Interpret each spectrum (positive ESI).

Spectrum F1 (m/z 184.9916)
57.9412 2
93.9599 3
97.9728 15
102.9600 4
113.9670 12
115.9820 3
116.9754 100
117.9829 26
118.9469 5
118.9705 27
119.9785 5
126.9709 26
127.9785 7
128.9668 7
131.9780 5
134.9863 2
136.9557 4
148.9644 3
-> Reads as inorganic or metal-containing ion. It comes off at 12.4 min.

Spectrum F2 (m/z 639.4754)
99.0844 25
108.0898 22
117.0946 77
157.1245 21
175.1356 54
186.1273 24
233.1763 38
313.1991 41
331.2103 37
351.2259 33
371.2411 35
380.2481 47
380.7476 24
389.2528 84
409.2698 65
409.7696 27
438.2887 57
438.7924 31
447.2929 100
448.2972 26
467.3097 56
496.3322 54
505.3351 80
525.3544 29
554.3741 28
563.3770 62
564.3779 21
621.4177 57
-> No confident match or formula. It comes off at 10.8 min.

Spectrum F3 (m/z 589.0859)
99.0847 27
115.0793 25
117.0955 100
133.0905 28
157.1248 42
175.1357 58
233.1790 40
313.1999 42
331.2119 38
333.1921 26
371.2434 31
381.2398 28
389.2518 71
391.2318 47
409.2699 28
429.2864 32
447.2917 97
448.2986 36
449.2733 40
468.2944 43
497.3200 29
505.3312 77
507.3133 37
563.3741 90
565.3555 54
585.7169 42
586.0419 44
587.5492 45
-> No annotation. It comes off at 9.4 min.

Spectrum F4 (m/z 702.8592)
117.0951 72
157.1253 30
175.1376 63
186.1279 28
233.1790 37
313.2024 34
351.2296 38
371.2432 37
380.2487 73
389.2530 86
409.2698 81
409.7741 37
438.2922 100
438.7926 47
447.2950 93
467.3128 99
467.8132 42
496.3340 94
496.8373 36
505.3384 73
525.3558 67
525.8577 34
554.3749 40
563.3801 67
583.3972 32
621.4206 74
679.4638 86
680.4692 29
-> Probably not a sample metabolite as such: salt cluster ion, C7H14O21P2Na9+. A better scan would help confirm this. It comes off at 11.4 min.

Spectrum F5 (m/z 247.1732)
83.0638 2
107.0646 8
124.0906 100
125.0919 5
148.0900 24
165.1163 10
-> Ion formula probably C16H23O2+. It comes off at 12.2 min.

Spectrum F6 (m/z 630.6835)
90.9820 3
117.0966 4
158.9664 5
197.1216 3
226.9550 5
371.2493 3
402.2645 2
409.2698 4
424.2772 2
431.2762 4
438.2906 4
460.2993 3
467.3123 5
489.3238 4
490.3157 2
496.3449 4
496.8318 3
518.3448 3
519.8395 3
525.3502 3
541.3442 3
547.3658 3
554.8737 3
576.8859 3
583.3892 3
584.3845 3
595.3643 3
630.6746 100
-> Reads as inorganic or metal-containing ion. A better scan would help confirm this. It comes off at 11.6 min.

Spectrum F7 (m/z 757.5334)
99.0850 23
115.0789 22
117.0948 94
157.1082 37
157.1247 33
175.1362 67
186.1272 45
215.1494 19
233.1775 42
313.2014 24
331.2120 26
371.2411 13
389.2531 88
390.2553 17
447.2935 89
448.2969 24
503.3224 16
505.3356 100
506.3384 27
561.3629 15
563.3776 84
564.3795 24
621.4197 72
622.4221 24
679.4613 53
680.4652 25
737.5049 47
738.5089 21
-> Not annotated. It comes off at 9.4 min.

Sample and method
Organism or sample type: Mus musculus
Mass spectrometer: impact
Time: day 10 post-infection
Latitude and longitude as deposited: 32.84 N, 117.26 W
Extract: 50% methanol
Treatment: Trypanosoma cruzi infection (CL+Luc)
Material: feces
Health: Chagas disease (infected)
Method: LC-MS C18 positive ESI, maXis Impact
Infection phase: post
